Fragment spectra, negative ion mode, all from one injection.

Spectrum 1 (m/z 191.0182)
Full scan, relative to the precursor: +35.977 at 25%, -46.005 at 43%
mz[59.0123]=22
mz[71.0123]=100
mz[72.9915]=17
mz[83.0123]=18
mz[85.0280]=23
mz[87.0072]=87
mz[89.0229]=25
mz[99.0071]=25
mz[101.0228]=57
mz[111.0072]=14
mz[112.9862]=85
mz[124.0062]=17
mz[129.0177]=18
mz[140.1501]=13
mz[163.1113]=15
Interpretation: Tentative composition C6H7O7-. This ion alone may not settle the call. Some main peaks are unassigned, so the spectrum may be mixed. Observed at 6.5 min. Energy setting: 35.

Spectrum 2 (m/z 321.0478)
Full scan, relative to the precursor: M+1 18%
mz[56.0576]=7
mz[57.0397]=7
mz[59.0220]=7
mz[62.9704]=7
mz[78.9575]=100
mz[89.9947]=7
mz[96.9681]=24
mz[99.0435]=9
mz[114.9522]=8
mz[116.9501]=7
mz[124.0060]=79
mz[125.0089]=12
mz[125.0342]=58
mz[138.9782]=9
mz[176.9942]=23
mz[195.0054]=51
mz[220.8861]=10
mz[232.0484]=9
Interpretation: Tentative composition C10H14N2O8P-. Some main peaks are unassigned, so the spectrum may be mixed. Observed at 6.2 min. Energy setting: 35.

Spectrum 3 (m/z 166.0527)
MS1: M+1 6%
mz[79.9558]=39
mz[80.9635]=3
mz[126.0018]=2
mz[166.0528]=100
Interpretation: Likely inorganic or metal-containing ion. A better scan would help confirm this. (p = 0.78). Observed at 6.3 min. Energy setting: 35.

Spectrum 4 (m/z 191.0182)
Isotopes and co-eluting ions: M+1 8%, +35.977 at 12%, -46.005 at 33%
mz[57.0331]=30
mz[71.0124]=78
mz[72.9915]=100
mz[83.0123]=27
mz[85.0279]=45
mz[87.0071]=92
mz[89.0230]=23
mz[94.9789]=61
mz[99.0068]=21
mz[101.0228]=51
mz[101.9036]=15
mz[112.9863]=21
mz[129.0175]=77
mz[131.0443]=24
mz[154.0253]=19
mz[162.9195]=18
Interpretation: Ion formula C6H7O7-; adduct and structure open. A better scan would help confirm this. Some main peaks are unassigned, so the spectrum may be mixed. Observed at 6.1 min. Energy setting: 35.

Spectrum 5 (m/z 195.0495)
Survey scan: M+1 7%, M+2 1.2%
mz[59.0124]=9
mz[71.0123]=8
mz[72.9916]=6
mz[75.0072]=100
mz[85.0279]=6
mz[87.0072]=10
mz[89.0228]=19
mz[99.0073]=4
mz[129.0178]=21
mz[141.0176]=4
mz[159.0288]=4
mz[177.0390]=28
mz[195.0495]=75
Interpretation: Ion formula C6H11O7-; adduct and structure open. A better scan would help confirm this. Some main peaks are unassigned, so the spectrum may be mixed. Observed at 6.1 min. Energy setting: 35.

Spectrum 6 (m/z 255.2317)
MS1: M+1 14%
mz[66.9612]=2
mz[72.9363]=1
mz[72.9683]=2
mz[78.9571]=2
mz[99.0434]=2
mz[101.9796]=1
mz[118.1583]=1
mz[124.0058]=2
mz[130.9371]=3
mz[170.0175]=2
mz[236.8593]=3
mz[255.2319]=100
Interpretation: Tentative composition C16H31O2-. A better scan would help confirm this. Observed at 6.3 min. Energy setting: 35.

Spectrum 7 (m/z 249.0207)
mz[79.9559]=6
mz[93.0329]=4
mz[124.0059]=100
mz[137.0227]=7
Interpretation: Tentative composition C4H13N2O6S2-. Some main peaks are unassigned, so the spectrum may be mixed. Observed at 6.5 min. Energy setting: 35.

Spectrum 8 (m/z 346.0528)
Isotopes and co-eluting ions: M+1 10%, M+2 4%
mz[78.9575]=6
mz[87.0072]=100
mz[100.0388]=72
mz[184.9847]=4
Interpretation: No formula scored well. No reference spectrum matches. Observed at 6.1 min. Energy setting: 35.

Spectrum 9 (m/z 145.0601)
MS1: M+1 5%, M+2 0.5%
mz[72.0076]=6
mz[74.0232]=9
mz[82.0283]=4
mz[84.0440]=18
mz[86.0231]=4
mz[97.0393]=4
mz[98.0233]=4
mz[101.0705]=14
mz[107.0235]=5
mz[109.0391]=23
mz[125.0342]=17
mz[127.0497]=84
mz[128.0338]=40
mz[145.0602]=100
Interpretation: Neutral losses: NH3 to 128.0338, H2O to 127.0497, 2 H2O to 109.0391, CO2 to 101.0705. No formula scored well. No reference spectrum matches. Observed at 6.7 min. Energy setting: 35.

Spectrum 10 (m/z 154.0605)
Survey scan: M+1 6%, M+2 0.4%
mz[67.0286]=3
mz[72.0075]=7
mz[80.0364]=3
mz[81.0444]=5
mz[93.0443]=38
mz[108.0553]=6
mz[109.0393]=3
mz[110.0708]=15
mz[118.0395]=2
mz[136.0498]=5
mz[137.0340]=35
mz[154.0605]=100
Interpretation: Neutral losses: NH3 to 137.0340, H2O to 136.0498, CO2 to 110.0708, CH2O2 to 108.0553. No formula scored well. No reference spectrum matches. Observed at 6.5 min. Energy setting: 35.

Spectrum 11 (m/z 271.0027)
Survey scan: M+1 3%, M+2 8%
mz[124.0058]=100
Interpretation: Tentative composition C4H12N2NaO6S2-. This ion alone may not settle the call. Some main peaks are unassigned, so the spectrum may be mixed. Observed at 6.4 min. Energy setting: 35.

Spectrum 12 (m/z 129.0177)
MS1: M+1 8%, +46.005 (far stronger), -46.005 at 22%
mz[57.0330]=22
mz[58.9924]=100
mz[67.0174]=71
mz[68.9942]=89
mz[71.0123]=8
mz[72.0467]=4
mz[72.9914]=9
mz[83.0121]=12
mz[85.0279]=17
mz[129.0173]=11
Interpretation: Neutral losses: CO2 to 85.0279, CH2O2 to 83.0121. No formula scored well. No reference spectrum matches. Observed at 6.6 min. Energy setting: 35.

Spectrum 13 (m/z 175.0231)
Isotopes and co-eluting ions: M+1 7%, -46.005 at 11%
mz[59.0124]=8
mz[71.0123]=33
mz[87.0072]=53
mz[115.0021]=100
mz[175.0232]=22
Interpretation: Tentative composition C6H7O6-. The call may need more than this one scan. Some main peaks are unassigned, so the spectrum may be mixed. Observed at 6.4 min. Energy setting: 35.

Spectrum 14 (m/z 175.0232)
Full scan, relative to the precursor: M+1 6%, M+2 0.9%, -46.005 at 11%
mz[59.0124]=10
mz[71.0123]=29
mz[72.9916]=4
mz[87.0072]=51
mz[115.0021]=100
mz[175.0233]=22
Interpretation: Ion formula C6H7O6-; adduct and structure open. A better scan would help confirm this. Some main peaks are unassigned, so the spectrum may be mixed. Observed at 6.8 min. Energy setting: 35.

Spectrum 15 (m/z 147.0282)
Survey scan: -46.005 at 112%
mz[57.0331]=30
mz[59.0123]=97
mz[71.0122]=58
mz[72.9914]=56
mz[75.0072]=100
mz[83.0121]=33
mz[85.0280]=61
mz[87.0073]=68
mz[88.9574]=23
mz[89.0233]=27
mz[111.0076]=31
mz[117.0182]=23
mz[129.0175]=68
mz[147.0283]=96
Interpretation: Neutral losses: H2O to 129.0175, 2 H2O to 111.0076, C2H4O2 to 87.0073, CH2O2 + H2O to 83.0121. No formula scored well. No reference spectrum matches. Observed at 6.6 min. Energy setting: 35.

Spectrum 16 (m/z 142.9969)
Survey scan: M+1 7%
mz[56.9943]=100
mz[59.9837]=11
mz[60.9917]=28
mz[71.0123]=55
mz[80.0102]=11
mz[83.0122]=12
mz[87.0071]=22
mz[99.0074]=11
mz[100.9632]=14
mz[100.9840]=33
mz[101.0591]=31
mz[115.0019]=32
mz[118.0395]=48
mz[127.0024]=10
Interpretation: Neutral losses: CO to 115.0019, CO2 to 99.0074. No formula scored well. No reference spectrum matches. Observed at 6.2 min. Energy setting: 35.

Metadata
Species: Mus musculus
Instrument: Thermo Q Exactive Orbitrap
Material: placenta
Genotype: Akita (diabetic dam)
Method: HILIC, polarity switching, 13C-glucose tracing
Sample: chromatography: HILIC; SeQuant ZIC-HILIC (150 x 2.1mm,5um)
Title: Atlas of fetal metabolism during mid-to-late gestation and diabetic pregnancy. Dynamic Labelling experiment.
